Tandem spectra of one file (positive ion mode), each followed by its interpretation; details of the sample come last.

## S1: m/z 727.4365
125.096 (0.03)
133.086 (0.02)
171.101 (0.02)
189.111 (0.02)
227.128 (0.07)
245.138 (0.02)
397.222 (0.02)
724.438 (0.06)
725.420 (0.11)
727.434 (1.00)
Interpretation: Tentative composition C40H64NaO10+. tR 7.5 min.
Fragment ions: 125.096 = C8H13O+ | 171.101 = C9H15O3+ | 189.111 = C9H17O4+ | 227.128 = C12H19O4+ | 245.138 = C12H21O5+ | 397.222 = C21H33O7+ | 727.434 = precursor

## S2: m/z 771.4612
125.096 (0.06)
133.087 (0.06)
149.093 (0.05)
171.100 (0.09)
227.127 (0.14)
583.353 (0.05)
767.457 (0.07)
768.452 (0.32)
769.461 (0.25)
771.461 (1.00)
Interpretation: Small ions: 125.096 C8H13O+. tR 7.5 min.

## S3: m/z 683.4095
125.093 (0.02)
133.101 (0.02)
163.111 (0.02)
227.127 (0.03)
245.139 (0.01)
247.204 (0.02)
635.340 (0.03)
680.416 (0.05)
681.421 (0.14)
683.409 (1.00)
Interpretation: Small ions: 133.101 C10H13+. tR 7.5 min.

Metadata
Sample origin: Homo sapiens
Instrument: maXis
Study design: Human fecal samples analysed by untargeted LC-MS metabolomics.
Preparation in this study: C18 reversed-phase UPLC coupled to Bruker Daltonics maXis Impact QTOF mass spectrometer.
This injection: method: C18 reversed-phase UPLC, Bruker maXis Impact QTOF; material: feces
Project: ONR - Human- QTOF
Tags: human, fecal
Accession: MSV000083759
